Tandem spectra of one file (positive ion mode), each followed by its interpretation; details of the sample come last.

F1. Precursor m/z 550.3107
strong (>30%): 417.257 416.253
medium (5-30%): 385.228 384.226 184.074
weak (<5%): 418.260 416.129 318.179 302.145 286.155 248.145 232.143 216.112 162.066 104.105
Ion formula C26H49NO9P+; adduct and structure open. A better scan would help confirm this. Confidence 0.92. Eluted at 4.7 min.
Peaks:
  416.253: C21H39NO5P+
  184.074: C5H15NO4P+

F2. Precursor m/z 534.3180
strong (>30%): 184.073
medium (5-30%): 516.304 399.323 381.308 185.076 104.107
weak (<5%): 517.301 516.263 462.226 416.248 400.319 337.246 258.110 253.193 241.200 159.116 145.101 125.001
A weak lead: PC 18:2, C26H48NO8P, [M+H]+. Confidence 0.55. Eluted at 4.7 min.
Peaks:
  516.304: C26H47NO7P+ (loss of H2O)
  184.073: C5H15NO4P+
  104.107: C5H14NO+

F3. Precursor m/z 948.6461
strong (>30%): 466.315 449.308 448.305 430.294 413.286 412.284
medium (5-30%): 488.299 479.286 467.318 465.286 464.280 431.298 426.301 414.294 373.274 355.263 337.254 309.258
Best ion formula, uncertain: C52H90N3O12+. Another ion of the same compound would help confirm this. Confidence 0.86. Eluted at 4.8 min.
Peaks:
  488.299: C28H42NO6+
  466.315: C26H44NO6+
  464.280: C29H38NO4+
  448.305: C26H42NO5+
  430.294: C26H40NO4+
  426.301: C27H40NO3+
  414.294: C21H40N3O5+
  412.284: C26H38NO3+
  373.274: C24H37O3+
  355.263: C24H35O2+
  309.258: C23H33+

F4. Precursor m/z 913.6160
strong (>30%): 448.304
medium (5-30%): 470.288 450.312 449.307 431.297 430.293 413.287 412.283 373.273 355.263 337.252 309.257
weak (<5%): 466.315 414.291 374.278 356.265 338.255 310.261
Best ion formula, uncertain: C52H85N2O11+. A better scan would help confirm this. Confidence 0.72. Eluted at 4.8 min.
Ranked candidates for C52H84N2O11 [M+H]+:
  CC(CCC(=O)NCC(=O)OC1CCC2(C)C(C1)CC(O)C1C2CC(O)C2(C)C(C(C)CCC(=O)NCC(=O)O)CCC12)C1CCC2C3C(O)CC4CC(O)CCC4(C)C3CC(O)C12C (0.32)
  none of these (0.68)
Peaks:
  470.288: C28H40NO5+
  448.304: C26H42NO5+
  430.293: C26H40NO4+
  412.283: C26H38NO3+
  373.273: C24H37O3+
  355.263: C24H35O2+
  337.252: C24H33O+
  309.257: C23H33+

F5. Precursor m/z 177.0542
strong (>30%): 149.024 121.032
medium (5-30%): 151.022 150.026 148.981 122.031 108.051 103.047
Ion formula C10H9O3+; adduct and structure open. A better scan would help confirm this. Eluted at 4.9 min.

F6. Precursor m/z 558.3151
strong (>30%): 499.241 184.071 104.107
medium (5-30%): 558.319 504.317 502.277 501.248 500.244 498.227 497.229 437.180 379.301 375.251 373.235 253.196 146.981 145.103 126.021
Ion C26H50NNaO8P+, likely [M+Na]+ of C26H50NO8P; structure open. Confidence 0.88. Eluted at 5.0 min.
Peaks:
  558.319: C26H50NNaO8P+ precursor
  499.241: C23H41NaO8P+ (loss of C3H9N)
  253.196: C19H25+
  146.981: C2H5NaO4P+
  104.107: C5H14NO+

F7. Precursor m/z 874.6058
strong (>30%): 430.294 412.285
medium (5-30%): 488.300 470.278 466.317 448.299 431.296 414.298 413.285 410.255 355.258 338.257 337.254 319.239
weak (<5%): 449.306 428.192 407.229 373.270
Best ion formula, uncertain: C50H84NO11+. Another ion of the same compound would help confirm this. Confidence 0.85. Eluted at 5.0 min.
Peaks:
  488.300: C28H42NO6+
  466.317: C26H44NO6+
  448.299: C33H38N+
  430.294: C26H40NO4+
  428.192: C20H30NO9+
  414.298: C26H40NO3+
  412.285: C26H38NO3+
  410.255: C22H36NO6+
  373.270: C24H37O3+
  319.239: C24H31+

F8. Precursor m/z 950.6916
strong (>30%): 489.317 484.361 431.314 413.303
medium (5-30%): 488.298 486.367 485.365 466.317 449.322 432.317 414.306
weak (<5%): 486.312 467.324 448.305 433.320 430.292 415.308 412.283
Best ion formula, uncertain: C54H96NO12+. Another ion of the same compound would help confirm this. Confidence 0.75. Eluted at 5.2 min.
Peaks:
  488.298: C28H42NO6+
  484.361: C27H50NO6+
  466.317: C26H44NO6+
  431.314: C27H43O4+
  430.292: C26H40NO4+
  413.303: C27H41O3+
  412.283: C26H38NO3+

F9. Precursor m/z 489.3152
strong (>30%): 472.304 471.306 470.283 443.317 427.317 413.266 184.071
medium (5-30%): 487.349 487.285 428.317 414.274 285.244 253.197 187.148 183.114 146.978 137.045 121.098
Precursor loses H2O to 471.306. Eluted at 5.3 min.

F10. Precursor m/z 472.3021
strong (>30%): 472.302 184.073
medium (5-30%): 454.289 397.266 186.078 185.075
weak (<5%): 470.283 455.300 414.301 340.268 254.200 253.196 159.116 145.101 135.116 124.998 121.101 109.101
Ranked ion formulas (unconfirmed): C23H42N3O7+ (87% of fragment height). Precursor loses H2O to 454.289. Eluted at 5.3 min.

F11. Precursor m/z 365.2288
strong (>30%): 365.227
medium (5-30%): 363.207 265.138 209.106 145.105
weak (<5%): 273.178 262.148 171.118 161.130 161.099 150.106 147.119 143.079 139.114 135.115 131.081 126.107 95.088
Best ion formula, uncertain: C19H34NaO5+. Another ion of the same compound would help confirm this. Eluted at 5.3 min.

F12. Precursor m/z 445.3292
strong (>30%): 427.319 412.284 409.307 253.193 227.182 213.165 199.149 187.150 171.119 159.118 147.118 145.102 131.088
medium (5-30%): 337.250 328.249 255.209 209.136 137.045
Ion formula C28H45O4+; adduct and structure open. A better scan would help confirm this. Eluted at 5.3 min.

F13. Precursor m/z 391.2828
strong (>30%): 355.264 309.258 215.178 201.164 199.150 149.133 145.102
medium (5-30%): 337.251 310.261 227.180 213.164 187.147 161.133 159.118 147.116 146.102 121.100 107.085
[M+H]+ of C24H38O4; best candidate, uncertain: 12-Ketolithocholic acid, CC(CCC(=O)O)C1CCC2C3CCC4CC(O)CCC4(C)C3CC(=O)C12C. Confidence 0.55. Eluted at 5.4 min.
Ranked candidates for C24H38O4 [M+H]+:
  12-Ketolithocholic acid, CC(CCC(=O)O)C1CCC2C3CCC4CC(O)CCC4(C)C3CC(=O)C12C (0.55)
  CC(CC(O)C(=O)O)C1CCC2C3CCC4CCCCC4(C)C3CC(=O)C12C (0.05)
  7beta-Hydroxy-12-oxo-5beta-cholan-24-oic Acid, CC(CCC(=O)O)C1CCC2C3C(O)CC4CCCCC4(C)C3CC(=O)C12C (0.04)
  none of these (0.36)
Peaks:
  355.264: C24H35O2+ (loss of 2 H2O)
  337.251: C24H33O+ (loss of 3 H2O)
  309.258: C23H33+ (loss of CH6O4)
  227.180: C17H23+
  215.178: C16H23+
  213.164: C16H21+
  201.164: C15H21+
  187.147: C14H19+
  161.133: C12H17+
  147.116: C11H15+
  121.100: C9H13+
  107.085: C8H11+

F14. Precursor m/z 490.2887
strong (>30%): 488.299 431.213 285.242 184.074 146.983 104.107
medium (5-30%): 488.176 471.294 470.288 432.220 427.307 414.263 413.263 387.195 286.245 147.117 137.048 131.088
Ion formula C22H46NNaO7P+; adduct and structure open. Class: Glycerophospholipids. Confidence 0.99. Eluted at 5.4 min.
Peaks:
  431.213: C19H37NaO7P+ (loss of C3H9N)
  414.263: C18H41NO7P+ (loss of C4H5Na)
  413.263: C19H42O7P+ (loss of C3H4NNa)
  285.242: C17H33O3+
  147.117: C11H15+
  146.983: C4H4O4P+
  104.107: C5H14NO+

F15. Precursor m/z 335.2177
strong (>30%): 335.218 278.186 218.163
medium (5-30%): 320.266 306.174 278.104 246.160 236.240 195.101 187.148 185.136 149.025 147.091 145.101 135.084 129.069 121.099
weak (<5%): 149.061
Best ion formula, uncertain: C20H31O4+. A better scan would help confirm this. Confidence 0.56. Eluted at 5.5 min.
Ranked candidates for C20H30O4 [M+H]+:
  C=CC1(C)CC(O)C2(CCC3C(C)(C(=O)O)CCCC3(C)C2=O)C1 (0.12)
  CC1(C(=O)O)CCCC2(C)C3CCC4CC3(CCC12)CC4C(=O)O (0.06)
  Agathic acid, C=C1CCC2C(C)(C(=O)O)CCCC2(C)C1CCC(C)=CC(=O)O (0.03)
  none of these (0.79)
Peaks:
  335.218: C20H31O4+ precursor
  278.186: C17H26O3+•
  195.101: C11H15O3+
  187.148: C14H19+
  145.101: C11H13+
  129.069: C10H9+

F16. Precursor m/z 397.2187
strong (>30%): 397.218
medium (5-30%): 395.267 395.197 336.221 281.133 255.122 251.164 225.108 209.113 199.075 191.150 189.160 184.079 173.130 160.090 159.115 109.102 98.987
By mass alone: 109.102 C8H13+. Eluted at 5.5 min.

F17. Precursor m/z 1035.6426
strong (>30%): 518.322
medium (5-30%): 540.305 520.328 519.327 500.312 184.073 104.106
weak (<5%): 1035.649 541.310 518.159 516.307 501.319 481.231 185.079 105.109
Best ion formula, uncertain: C52H97N2O14P2+. Confidence 0.76. Eluted at 5.5 min.
Peaks:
  1035.649: C52H97N2O14P2+ precursor
  184.073: C5H15NO4P+
  104.106: C5H14NO+

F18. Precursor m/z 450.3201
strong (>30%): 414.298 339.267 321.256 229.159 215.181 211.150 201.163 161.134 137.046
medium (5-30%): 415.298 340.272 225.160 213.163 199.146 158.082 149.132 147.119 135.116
Likely Glycoursodeoxycholic acid, CC(CCC(=O)NCC(=O)O)C1CCC2C3C(O)CC4CC(O)CCC4(C)C3CCC12C (C26H43NO5, [M+H]+). Confidence 0.82. Eluted at 5.6 min.
Ranked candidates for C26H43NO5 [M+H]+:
  Glycoursodeoxycholic acid, CC(CCC(=O)NCC(=O)O)C1CCC2C3C(O)CC4CC(O)CCC4(C)C3CCC12C (0.82)
  glycodeoxycholic acid, CC(CCC(=O)NCC(=O)O)C1CCC2C3CCC4CC(O)CCC4(C)C3CC(O)C12C (0.03)
  none of these (0.15)
Peaks:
  414.298: C26H40NO3+ (loss of 2 H2O)
  339.267: C24H35O+
  321.256: C24H33+
  229.159: C16H21O+
  213.163: C16H21+
  201.163: C15H21+
  199.146: C15H19+
  158.082: C7H12NO3+ from *C(C)CCC(=O)NCC(=O)O
  149.132: C11H17+
  137.046: C7H7NO2+•
  135.116: C10H15+

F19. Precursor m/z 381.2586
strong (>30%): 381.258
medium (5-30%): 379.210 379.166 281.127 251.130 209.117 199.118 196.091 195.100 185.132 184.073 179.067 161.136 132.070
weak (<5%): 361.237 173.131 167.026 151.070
Unknown. Eluted at 5.6 min.

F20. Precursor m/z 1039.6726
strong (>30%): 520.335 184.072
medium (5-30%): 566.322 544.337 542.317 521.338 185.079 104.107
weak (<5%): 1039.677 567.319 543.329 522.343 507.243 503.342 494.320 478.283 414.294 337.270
Best ion formula, uncertain: C52H101N2O14P2+. Confidence 0.84. Eluted at 5.7 min.
Peaks:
  1039.677: C52H101N2O14P2+ precursor
  185.079: C9H13O4+
  184.072: C5H15NO4P+
  104.107: C5H14NO+

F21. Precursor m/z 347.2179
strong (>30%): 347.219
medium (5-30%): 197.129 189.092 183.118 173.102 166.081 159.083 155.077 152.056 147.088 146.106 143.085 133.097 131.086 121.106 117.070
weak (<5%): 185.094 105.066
By mass alone: 173.102 C6H13N4O2+, 143.085 C11H11+, 131.086 C10H11+, 117.070 C9H9+. Eluted at 5.8 min.

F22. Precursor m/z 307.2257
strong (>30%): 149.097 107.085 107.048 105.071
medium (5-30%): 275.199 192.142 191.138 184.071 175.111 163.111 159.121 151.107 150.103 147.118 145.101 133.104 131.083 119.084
Best ion formula, uncertain: C19H31O3+. A better scan would help confirm this. Confidence 0.83. Eluted at 5.8 min.
Ranked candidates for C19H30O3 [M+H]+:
  Oxandrolone, CC12COC(=O)CC1CCC1C2CCC2(C)C1CCC2(C)O (0.20)
  none of these (0.80)
Peaks:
  275.199: C18H27O2+ (loss of CH4O)
  175.111: C12H15O+
  163.111: C11H15O+
  150.103: C10H14O+•
  149.097: C10H13O+
  145.101: C11H13+
  119.084: C9H11+
  107.085: C8H11+
  107.048: C7H7O+
  105.071: C8H9+

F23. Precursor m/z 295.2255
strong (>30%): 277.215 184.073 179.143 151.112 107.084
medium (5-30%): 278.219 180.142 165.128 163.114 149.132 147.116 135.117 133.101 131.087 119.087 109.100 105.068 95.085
Precursor loses H2O to 277.215. By mass alone: 165.128 C11H17O+, 151.112 C10H15O+, 149.132 C11H17+, 147.116 C11H15+, 135.117 C10H15+, 133.101 C10H13+, 95.085 C7H11+. Eluted at 6.2 min.

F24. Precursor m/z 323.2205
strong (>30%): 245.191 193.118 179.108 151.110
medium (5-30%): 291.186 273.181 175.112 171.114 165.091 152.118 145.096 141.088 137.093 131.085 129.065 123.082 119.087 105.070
By mass alone: 165.091 C10H13O2+, 131.085 C10H11+, 105.070 C8H9+. Eluted at 6.3 min.

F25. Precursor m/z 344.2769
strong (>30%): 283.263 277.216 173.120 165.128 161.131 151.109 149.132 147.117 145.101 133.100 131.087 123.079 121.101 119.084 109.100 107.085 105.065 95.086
Best ion formula, uncertain: C19H38NO4+. A better scan would help confirm this. Confidence 0.72. Eluted at 6.3 min.
Peaks:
  283.263: C18H35O2+ (loss of CH3NO2)
  277.216: C18H29O2+ (loss of CH9NO2)
  173.120: C12H15N+•
  161.131: C12H17+
  149.132: C11H17+
  147.117: C11H15+
  145.101: C11H13+
  133.100: C10H13+
  123.079: C8H11O+
  121.101: C9H13+
  119.084: C9H11+
  109.100: C8H13+
  107.085: C8H11+
  95.086: C7H11+

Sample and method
Source given for the study: animalia
Mass spectrometer: maXis
Preparation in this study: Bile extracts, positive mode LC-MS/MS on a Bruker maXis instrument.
Method: positive mode LC-MS/MS, maXis
Material: bile
Dataset: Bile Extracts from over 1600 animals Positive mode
